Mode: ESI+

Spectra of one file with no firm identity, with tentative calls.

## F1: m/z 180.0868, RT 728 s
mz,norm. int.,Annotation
41.0387,32,
45.0331,999,C2H5O+
55.0547,90,C4H7+
57.0690,210,C4H9+
89.0607,32,
180.0869,32,C6H14NO5+ (precursor)
Interpretation: Best ion formula, uncertain: C6H14NO5+. Another ion of the same compound would help confirm this.

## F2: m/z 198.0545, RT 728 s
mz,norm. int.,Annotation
61.0254,172,
81.0412,172,
86.0617,197,
93.0453,598,C5H5N2+
95.0586,401,C5H7N2+
108.0760,172,
110.0697,999,C5H8N3+
135.0660,172,C6H7N4+
139.0432,197,
153.0620,197,
Interpretation: Best ion formula, uncertain: C7H9ClN5+.
Structure candidates for C7H8ClN5 [M+H]+, most likely first: 5-(2-chloro-3-methylimidazol-4-yl)-1H-pyrazol-3-amine, Cn1c(-c2cc(N)n[nH]2)cnc1Cl 0.11; not listed 0.89

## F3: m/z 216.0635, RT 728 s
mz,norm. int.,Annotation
44.0502,999,C2H6N+
62.0598,23,
98.9836,63,H4O4P+
Interpretation: Likely glycerol-3-phosphoethanolamine, NCCOP(=O)(O)OCC(O)CO (C5H14NO6P, [M+H]+).
Structure candidates for C5H14NO6P [M+H]+, most likely first: glycerol-3-phosphoethanolamine, NCCOP(=O)(O)OCC(O)CO 0.77; not listed 0.23

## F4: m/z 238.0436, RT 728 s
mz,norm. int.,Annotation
104.1071,47,
115.0353,99,C3H8NaO3+
122.0708,217,
176.9924,134,C3H7NaO5P+
195.0041,999,C3H9NaO6P+
Interpretation: Tentatively glycerol-3-phosphoethanolamine, NCCOP(=O)(O)OCC(O)CO (C5H14NO6P, [M+Na]+).
Structure candidates for C5H14NO6P [M+Na]+, most likely first: glycerol-3-phosphoethanolamine, NCCOP(=O)(O)OCC(O)CO 0.60; not listed 0.40

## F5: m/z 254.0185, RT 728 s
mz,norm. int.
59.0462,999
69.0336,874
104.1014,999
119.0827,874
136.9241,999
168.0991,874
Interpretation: Best ion formula, uncertain: C5H14KNO6P+. Another ion of the same compound would help confirm this. Much of the strong signal is not assigned to this ion.

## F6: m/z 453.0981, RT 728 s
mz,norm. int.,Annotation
176.9924,252,
195.0002,793,
220.0371,23,
238.0442,999,C5H14NNaO6P+
435.3322,23,
Interpretation: Best ion formula, uncertain: C10H28N2NaO12P2+.

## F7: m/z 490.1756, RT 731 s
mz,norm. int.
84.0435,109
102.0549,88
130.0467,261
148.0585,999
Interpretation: Reads as magnesium adduct ion (MgC17H30N4O11+).

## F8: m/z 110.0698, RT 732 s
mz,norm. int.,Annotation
42.0331,60,C2H4N+
54.0333,60,C3H4N+
56.0500,999,C3H6N+
66.0344,260,C4H4N+
69.0429,30,
81.0450,177,C4H5N2+
82.0520,302,
83.0589,925,C4H7N2+
93.0438,471,C5H5N2+
Interpretation: Ion C5H8N3+, likely [M+H]+ of C5H7N3; structure open.
Structure candidates for C5H7N3 [M+H]+, most likely first: 2-(1H-imidazol-5-yl)ethenamine, NC=Cc1cnc[nH]1 0.06; 3,4-diaminopyridine, N=c1cc[nH]cc1N 0.04; not listed 0.90

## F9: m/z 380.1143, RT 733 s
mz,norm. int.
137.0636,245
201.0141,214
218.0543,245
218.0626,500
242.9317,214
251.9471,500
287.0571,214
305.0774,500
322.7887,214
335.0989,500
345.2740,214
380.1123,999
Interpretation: Composition C12H23NNaO11+; not identified further. Another ion of the same compound would help confirm this. Much of the strong signal is not assigned to this ion.

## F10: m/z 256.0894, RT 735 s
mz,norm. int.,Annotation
73.0291,29,
83.0589,29,
93.0425,29,
95.0585,29,
101.0246,103,C4H5O3+
110.0712,999,C5H8N3+
123.0570,48,C6H7N2O+
124.0611,38,
156.0754,38,
192.0732,38,
Interpretation: Ion C10H14N3O5+, likely [M+H]+ of C10H13N3O5; structure open.

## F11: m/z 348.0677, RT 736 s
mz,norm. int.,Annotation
98.9822,886,H4O4P+
109.1005,55,
124.0689,48,
136.0622,999,
139.0184,48,
163.7951,48,
174.9921,55,
Interpretation: Best ion formula, uncertain: C10H15N5O7P+.
Structure candidates for C10H14N5O7P [M+H]+, most likely first: 2'-Adenylic acid, Nc1ncnc2c1ncn2C1OC(CO)C(O)C1OP(=O)(O)O 0.42; 3'-AMP, Nc1ncnc2c1ncn2C1OC(CO)C(OP(=O)(O)O)C1O 0.09; not listed 0.49

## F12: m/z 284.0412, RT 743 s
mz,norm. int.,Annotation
42.0350,131,C2H4N+
59.0496,24,
70.0643,35,
81.0501,24,
85.0277,24,
86.0591,35,
96.0472,24,
108.0119,49,C2H6NO2S+
108.9923,60,
113.0223,35,
149.0607,35,
150.0230,999,C4H8NO3S+
152.0607,24,
156.0791,24,
166.0560,24,
192.0345,361,C6H10NO4S+
196.0263,298,C5H10NO5S+
Interpretation: Best ion formula, uncertain: C8H14NO8S+.

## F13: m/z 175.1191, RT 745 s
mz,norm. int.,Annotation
43.0560,60,C3H7+
60.0551,60,
68.0488,60,C4H6N+
69.0545,39,
70.0642,999,C4H8N+
71.0669,60,
83.0601,60,C4H7N2+
84.0461,99,C4H6NO+
86.0603,39,
97.0380,39,
97.0518,99,
98.0549,39,
102.0209,60,
114.0505,39,
115.0579,80,
159.0615,39,
Interpretation: [M+H]+ of C6H14N4O2; a weak lead is Arginine, NC(N)=NCCCC(N)C(=O)O or something close to it.
Structure candidates for C6H14N4O2 [M+H]+, most likely first: Arginine, NC(N)=NCCCC(N)C(=O)O 0.34; not listed 0.66

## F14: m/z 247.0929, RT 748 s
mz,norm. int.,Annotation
73.0303,92,
84.0449,999,C4H6NO+
100.0387,62,C4H6NO2+
101.0740,62,
112.1100,27,
130.0484,569,C5H8NO3+
136.0623,383,
138.0542,286,C7H8NO2+
161.1169,27,
Interpretation: Tentatively succinylglutamine, NC(=O)CCC(NC(=O)CCC(=O)O)C(=O)O (C9H14N2O6, [M+H]+). Likely class: Carboxylic acids and derivatives.
Structure candidates for C9H14N2O6 [M+H]+, most likely first: succinylglutamine, NC(=O)CCC(NC(=O)CCC(=O)O)C(=O)O 0.58; 2-[(4-amino-4-oxobutanoyl)amino]pentanedioic acid, NC(=O)CCC(=O)NC(CCC(=O)O)C(=O)O 0.03; not listed 0.39

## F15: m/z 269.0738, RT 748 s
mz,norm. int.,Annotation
81.0324,245,
109.0669,214,
123.0539,245,
130.0756,214,
137.0457,999,C4H9O5+
169.0354,214,
205.0438,214,
223.9791,214,
Interpretation: Tentatively succinylglutamine, NC(=O)CCC(NC(=O)CCC(=O)O)C(=O)O (C9H14N2O6, [M+Na]+). Another ion of the same compound would help confirm this.

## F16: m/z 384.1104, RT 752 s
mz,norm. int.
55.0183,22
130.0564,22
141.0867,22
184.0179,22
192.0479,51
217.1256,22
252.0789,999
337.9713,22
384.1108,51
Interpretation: Tentatively S-N6-succinyladenosine, O=C(O)CC(Nc1ncnc2c1ncn2C1OC(CO)C(O)C1O)C(=O)O (C14H17N5O8, [M+H]+). Much of the strong signal is not assigned to this ion.

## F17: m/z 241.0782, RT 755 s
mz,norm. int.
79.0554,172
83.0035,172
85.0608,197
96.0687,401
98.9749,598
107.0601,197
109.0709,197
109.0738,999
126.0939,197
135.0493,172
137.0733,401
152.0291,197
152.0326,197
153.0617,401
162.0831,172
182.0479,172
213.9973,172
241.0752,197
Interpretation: Composition C8H14N2NaO5+; not identified further. Another ion of the same compound would help confirm this.

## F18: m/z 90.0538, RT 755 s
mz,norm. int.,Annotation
44.0493,999,C2H6N+
45.0322,50,C2H5O+
73.0471,100,
Interpretation: Best ion formula, uncertain: C3H8NO2+. May be an in-source fragment.

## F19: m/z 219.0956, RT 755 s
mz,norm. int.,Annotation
41.0387,25,
44.0502,210,C2H6N+
56.0500,51,C3H6N+
82.0647,27,
84.0449,999,C4H6NO+
90.0550,90,C3H8NO2+
110.0594,22,
128.0708,48,C6H10NO2+
130.0500,47,C5H8NO3+
156.0631,115,
Interpretation: Likely CC(NC(=O)CCC(N)C(=O)O)C(=O)O (C8H14N2O5, [M+H]+). Likely class: Carboxylic acids and derivatives.
Structure candidates for C8H14N2O5 [M+H]+, most likely first: CC(NC(=O)CCC(N)C(=O)O)C(=O)O 0.82; not listed 0.18
